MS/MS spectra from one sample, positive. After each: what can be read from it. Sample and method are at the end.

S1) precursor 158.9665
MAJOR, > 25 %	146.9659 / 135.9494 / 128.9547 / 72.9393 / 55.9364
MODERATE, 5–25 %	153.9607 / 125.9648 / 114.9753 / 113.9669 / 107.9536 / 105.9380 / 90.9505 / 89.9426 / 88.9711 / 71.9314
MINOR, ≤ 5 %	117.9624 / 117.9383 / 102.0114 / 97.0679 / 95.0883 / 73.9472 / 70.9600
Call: Reads as inorganic or metal-containing ion. It comes off at 4.2 min.

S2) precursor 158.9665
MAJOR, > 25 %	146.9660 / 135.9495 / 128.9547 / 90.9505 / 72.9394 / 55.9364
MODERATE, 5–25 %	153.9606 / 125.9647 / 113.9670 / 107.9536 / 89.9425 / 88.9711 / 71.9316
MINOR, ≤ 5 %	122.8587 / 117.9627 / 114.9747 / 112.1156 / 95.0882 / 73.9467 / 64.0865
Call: Reads as inorganic or metal-containing ion. It comes off at 4.6 min.

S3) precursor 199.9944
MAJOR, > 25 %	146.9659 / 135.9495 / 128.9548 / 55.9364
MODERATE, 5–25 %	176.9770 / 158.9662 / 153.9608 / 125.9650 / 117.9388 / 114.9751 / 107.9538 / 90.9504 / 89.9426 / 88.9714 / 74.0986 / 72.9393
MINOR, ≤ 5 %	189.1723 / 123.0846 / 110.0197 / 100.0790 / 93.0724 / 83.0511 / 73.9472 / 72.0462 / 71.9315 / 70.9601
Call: Reads as inorganic or metal-containing ion. It comes off at 4.6 min.

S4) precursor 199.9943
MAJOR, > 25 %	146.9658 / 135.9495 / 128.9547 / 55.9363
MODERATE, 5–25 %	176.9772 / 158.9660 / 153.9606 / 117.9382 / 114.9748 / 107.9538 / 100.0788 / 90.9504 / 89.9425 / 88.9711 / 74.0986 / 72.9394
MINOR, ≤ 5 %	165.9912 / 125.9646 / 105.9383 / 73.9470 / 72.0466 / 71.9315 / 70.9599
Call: Reads as inorganic or metal-containing ion. It comes off at 4.3 min.

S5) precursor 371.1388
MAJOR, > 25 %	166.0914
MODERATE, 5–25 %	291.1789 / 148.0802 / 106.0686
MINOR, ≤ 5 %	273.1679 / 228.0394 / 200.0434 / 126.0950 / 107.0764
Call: Best ion formula, uncertain: C18H24KN2O4+. This ion alone may not settle the call. Some main peaks are unassigned, so the spectrum may be mixed. It comes off at 4.4 min.

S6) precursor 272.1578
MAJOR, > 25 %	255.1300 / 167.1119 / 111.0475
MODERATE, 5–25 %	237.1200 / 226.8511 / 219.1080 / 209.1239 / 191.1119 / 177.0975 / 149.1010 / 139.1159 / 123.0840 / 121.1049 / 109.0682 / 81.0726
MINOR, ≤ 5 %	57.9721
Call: Mass differences fit NH3 to 255.1300, H2O + NH3 to 237.1200. No confident formula. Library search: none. It comes off at 4.4 min.

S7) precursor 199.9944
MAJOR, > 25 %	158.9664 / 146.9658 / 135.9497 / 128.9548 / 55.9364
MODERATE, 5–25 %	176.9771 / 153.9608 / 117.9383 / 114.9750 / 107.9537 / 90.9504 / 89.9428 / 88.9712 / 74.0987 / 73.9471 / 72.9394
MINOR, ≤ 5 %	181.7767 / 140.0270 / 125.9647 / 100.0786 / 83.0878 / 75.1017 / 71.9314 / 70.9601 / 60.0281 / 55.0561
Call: Reads as inorganic or metal-containing ion. It comes off at 4.7 min.

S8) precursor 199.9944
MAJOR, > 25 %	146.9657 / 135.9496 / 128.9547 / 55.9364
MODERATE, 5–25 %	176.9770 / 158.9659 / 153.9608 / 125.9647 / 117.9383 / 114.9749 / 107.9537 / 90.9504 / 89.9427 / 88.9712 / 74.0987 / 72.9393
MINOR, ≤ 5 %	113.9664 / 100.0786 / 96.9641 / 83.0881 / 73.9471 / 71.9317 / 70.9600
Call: Reads as inorganic or metal-containing ion. It comes off at 4.3 min.

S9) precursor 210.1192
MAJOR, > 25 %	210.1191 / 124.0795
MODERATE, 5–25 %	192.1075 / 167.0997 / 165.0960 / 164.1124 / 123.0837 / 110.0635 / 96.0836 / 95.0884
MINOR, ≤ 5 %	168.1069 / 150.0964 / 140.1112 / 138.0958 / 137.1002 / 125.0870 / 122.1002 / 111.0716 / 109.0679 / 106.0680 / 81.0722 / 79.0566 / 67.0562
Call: Mass differences fit H2O to 192.1075, CH2O2 to 164.1124. No confident formula. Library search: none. It comes off at 4.7 min.

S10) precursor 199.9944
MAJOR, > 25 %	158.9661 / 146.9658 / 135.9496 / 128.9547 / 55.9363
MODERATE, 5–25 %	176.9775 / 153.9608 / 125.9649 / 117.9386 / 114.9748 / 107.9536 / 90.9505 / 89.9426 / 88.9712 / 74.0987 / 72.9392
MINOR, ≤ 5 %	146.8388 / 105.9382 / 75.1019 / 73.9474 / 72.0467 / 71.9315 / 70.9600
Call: Reads as inorganic or metal-containing ion. It comes off at 4.4 min.

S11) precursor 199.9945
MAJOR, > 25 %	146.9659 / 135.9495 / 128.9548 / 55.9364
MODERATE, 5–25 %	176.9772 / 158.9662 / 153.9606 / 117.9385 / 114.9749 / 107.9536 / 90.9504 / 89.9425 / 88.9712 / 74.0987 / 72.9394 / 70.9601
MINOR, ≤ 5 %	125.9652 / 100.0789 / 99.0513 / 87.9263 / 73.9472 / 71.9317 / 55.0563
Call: Reads as inorganic or metal-containing ion. It comes off at 4.4 min.

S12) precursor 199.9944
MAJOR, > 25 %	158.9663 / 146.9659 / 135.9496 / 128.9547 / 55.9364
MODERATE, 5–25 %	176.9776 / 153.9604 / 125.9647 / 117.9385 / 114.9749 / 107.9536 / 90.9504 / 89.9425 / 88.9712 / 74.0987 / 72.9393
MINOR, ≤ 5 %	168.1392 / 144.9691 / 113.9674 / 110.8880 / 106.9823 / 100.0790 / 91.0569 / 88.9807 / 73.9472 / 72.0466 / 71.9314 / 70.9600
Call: Reads as inorganic or metal-containing ion. It comes off at 4.2 min.

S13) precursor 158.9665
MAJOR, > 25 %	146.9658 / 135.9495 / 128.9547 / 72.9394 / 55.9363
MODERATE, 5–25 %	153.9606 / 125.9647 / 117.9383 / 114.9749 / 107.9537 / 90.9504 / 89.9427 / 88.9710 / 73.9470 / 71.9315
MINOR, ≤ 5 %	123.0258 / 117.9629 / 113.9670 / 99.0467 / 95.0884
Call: Reads as inorganic or metal-containing ion. It comes off at 4.3 min.

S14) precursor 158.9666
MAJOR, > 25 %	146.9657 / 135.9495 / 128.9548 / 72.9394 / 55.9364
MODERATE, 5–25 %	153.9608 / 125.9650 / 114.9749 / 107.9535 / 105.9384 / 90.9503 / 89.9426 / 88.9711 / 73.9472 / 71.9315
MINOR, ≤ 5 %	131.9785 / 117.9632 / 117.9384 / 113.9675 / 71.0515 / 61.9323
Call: Reads as inorganic or metal-containing ion. It comes off at 4.1 min.

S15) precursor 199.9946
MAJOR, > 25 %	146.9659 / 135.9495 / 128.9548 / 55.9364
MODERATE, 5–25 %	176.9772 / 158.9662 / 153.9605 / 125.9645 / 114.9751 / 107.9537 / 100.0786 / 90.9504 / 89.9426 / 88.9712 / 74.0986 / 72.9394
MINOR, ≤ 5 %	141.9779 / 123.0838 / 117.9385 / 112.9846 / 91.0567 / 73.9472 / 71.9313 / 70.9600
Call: Reads as inorganic or metal-containing ion. It comes off at 4.5 min.

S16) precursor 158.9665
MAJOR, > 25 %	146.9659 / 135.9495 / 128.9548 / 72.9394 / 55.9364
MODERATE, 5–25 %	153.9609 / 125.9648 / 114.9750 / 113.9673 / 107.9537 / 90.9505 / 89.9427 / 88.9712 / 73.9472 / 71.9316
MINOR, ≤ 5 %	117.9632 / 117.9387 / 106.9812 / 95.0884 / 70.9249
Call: Reads as inorganic or metal-containing ion. It comes off at 4.3 min.

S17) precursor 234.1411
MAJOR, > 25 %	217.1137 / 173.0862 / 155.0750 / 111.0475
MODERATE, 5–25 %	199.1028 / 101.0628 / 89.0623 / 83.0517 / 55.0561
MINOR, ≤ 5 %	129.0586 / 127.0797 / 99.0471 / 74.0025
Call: Mass differences fit NH3 to 217.1137, H2O + NH3 to 199.1028. No confident formula. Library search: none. It comes off at 4.4 min.

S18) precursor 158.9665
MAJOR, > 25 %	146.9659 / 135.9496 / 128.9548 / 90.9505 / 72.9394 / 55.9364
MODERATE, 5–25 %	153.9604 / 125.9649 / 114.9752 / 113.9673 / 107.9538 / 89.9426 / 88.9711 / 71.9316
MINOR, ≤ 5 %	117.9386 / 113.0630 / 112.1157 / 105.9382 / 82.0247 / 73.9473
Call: Reads as inorganic or metal-containing ion. It comes off at 4.4 min.

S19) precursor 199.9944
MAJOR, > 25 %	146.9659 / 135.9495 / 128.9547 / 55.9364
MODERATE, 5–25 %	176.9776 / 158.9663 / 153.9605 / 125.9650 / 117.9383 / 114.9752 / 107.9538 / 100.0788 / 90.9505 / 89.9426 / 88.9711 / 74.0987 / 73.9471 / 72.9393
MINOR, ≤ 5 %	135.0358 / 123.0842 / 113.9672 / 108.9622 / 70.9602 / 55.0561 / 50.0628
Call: Reads as inorganic or metal-containing ion. It comes off at 4.1 min.

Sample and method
Organism or sample type: Mus musculus
Instrument: Q Exactive
Study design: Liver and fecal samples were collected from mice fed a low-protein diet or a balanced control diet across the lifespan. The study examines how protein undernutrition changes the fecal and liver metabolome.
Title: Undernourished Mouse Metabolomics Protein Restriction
